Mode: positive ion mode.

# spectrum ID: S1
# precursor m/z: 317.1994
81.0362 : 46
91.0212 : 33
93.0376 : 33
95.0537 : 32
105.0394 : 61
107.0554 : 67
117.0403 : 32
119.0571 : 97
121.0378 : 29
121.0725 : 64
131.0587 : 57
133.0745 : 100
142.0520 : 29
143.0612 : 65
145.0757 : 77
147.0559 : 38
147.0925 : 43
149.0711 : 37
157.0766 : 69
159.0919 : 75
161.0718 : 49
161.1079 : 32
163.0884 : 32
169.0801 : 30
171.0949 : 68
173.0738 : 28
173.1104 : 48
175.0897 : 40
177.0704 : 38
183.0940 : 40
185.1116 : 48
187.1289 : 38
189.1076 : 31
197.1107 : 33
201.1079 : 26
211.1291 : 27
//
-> Not annotated. Eluted at 1.9 min.

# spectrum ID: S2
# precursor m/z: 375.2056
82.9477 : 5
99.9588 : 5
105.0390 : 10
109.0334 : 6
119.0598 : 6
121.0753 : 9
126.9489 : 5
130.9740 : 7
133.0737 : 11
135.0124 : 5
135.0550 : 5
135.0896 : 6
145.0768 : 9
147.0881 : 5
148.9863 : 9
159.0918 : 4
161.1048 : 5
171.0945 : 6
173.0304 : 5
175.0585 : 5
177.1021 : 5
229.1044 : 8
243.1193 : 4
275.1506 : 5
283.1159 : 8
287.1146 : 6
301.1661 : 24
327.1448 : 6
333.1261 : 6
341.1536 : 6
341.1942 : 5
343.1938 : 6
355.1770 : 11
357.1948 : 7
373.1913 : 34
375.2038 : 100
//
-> Mass differences fit H2O to 357.1948. Eluted at 1.9 min.

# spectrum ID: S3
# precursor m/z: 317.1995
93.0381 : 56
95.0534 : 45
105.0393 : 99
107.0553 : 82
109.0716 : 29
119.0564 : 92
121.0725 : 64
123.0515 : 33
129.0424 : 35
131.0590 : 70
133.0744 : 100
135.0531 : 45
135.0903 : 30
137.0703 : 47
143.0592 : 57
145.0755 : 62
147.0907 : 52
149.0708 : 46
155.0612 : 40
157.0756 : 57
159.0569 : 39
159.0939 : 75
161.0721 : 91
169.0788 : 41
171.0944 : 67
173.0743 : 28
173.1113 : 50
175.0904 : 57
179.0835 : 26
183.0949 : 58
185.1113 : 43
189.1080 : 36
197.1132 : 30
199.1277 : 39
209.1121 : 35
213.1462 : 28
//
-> No confident match or formula. Eluted at 2.0 min.

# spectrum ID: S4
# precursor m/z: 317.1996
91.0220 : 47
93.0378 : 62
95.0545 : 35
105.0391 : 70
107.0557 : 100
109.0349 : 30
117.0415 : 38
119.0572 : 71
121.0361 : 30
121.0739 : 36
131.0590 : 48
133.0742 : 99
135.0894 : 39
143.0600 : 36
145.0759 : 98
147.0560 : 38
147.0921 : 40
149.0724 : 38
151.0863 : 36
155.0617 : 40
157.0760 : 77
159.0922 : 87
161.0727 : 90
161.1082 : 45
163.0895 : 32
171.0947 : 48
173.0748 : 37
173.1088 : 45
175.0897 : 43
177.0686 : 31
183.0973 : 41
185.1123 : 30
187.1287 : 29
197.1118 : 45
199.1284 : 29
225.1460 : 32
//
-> Low-mass fragments fit 143.0600 C9H7N2+. Eluted at 2.0 min.

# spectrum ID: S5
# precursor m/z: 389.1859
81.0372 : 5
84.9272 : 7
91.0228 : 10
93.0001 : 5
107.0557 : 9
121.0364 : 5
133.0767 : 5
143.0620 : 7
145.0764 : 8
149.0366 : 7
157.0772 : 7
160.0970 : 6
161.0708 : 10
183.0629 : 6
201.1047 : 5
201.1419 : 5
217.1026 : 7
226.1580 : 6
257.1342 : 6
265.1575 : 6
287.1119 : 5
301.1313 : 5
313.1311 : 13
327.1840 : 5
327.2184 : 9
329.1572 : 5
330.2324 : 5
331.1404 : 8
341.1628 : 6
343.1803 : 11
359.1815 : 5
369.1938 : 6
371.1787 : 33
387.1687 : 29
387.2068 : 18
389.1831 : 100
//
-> Mass differences fit CH2O2 to 343.1803. Low-mass fragments fit 160.0970 C7H14NO3+. Eluted at 2.1 min.

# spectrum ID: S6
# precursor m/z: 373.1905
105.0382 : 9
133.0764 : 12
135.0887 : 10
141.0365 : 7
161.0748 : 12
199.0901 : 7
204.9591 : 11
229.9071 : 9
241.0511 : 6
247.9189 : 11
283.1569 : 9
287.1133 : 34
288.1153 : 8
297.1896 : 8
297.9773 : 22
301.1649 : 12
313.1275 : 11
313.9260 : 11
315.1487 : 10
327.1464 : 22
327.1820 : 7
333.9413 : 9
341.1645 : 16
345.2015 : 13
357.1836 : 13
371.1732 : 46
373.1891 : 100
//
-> Mass differences fit CH4O to 341.1645. Low-mass fragments fit 133.0764 C8H9N2+. Eluted at 2.1 min.

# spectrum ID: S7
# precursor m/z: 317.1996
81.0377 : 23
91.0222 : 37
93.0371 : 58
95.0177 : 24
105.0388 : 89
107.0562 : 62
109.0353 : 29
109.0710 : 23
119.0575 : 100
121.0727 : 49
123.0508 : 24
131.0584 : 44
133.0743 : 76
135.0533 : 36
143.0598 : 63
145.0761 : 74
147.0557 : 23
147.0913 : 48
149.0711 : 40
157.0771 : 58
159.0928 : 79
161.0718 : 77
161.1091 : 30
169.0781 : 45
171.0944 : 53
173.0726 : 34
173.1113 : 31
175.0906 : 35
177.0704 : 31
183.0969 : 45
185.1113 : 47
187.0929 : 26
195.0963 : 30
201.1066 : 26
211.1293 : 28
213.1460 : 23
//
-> Unknown. Eluted at 2.1 min.

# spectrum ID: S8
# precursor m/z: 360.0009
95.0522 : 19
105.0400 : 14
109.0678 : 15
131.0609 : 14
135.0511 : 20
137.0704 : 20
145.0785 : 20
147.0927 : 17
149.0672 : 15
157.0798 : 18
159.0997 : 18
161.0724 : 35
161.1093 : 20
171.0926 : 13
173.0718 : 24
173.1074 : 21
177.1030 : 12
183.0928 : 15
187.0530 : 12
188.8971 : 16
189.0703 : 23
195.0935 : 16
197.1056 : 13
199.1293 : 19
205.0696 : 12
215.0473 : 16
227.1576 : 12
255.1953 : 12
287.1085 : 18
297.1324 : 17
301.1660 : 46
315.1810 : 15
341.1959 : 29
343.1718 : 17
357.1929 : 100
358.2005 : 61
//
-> Low-mass fragments fit 131.0609 C8H7N2+. Eluted at 2.2 min.

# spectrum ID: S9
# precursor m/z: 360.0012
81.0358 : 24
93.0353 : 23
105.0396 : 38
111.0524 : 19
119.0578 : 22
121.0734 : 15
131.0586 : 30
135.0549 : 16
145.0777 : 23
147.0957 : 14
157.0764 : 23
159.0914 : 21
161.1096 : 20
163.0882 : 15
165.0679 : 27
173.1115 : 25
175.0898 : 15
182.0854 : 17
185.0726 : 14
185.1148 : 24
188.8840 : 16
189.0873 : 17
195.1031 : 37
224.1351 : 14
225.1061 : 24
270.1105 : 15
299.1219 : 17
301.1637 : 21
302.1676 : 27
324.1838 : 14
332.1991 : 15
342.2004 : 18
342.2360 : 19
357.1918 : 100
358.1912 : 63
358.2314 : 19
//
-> Low-mass fragments fit 135.0549 C7H7N2O+. Eluted at 2.2 min.

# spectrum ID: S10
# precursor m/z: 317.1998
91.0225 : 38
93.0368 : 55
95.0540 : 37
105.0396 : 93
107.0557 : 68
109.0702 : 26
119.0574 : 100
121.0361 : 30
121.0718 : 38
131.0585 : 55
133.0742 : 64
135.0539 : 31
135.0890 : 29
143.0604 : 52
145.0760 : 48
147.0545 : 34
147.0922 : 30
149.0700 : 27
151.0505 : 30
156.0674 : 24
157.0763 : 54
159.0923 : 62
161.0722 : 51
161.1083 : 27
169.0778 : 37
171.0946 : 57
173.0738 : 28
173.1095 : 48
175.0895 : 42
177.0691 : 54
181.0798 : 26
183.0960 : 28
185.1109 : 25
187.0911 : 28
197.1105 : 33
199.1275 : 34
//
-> Low-mass fragments fit 143.0604 C9H7N2+. Eluted at 2.3 min.

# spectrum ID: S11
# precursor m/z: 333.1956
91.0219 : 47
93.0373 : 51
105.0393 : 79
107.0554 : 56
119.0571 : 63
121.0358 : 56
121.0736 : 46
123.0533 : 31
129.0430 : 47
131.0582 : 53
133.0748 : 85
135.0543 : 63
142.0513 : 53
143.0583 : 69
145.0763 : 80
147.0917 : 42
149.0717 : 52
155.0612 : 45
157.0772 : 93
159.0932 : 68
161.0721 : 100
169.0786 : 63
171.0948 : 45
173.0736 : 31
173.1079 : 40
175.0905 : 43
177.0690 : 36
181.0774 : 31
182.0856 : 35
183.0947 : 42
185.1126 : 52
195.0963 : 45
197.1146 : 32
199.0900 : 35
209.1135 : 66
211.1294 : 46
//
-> No annotation. Eluted at 2.3 min.

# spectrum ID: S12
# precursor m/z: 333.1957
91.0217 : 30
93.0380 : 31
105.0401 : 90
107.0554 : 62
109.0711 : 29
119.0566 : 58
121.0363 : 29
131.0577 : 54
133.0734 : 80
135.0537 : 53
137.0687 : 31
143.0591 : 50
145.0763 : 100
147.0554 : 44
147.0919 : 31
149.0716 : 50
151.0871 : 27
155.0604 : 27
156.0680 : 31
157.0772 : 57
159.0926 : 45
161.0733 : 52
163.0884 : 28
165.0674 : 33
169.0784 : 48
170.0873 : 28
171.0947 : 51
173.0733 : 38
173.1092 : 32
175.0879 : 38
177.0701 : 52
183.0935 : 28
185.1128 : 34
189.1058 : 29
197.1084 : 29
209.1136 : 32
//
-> Low-mass fragments fit 151.0871 C8H11N2O+. Eluted at 2.4 min.

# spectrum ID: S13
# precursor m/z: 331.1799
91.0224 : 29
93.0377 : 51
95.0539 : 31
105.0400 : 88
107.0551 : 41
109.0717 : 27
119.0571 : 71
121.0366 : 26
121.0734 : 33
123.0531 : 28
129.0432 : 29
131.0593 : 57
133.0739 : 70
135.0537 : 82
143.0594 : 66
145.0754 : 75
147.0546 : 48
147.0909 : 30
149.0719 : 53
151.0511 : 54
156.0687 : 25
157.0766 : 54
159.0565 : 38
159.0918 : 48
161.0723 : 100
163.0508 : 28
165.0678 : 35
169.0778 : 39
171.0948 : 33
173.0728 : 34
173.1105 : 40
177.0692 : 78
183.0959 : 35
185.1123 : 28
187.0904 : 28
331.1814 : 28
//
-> Not annotated. Eluted at 2.4 min.

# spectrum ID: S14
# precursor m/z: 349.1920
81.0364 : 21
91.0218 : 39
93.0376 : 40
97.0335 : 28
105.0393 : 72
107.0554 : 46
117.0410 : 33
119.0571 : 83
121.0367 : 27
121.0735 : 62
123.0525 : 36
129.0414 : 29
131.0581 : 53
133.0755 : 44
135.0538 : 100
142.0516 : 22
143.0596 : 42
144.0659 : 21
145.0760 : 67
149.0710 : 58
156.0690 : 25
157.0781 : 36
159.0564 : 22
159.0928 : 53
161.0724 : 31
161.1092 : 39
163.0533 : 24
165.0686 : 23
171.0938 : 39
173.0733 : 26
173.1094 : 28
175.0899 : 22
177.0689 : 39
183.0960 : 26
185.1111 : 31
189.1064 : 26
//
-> Low-mass fragments fit 133.0755 C8H9N2+. Eluted at 2.4 min.

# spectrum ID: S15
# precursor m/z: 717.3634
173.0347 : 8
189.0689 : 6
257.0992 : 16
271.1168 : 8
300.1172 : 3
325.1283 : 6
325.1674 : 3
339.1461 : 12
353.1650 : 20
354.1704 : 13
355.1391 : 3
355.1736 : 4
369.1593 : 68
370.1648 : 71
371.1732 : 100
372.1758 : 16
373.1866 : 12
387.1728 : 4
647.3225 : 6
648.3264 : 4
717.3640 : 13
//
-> Formula candidates: C34H57N2O12S+, score 0.26. Eluted at 2.4 min.

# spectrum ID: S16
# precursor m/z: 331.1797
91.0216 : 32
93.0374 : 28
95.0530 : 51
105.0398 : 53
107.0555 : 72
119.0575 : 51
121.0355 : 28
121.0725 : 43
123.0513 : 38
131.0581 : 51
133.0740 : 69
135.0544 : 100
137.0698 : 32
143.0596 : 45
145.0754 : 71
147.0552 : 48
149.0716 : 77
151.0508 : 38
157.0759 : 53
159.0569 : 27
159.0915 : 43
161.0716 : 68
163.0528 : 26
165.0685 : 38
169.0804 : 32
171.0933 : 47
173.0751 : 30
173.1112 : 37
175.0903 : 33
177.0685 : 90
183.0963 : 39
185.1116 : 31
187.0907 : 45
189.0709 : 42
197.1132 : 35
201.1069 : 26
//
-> Not annotated. Eluted at 2.5 min.

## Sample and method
Source: Lobophytum sp.
Instrument: maXis
Material: soft coral extract
Project: Soft Coral Lobophytum in Sabang Island 2020
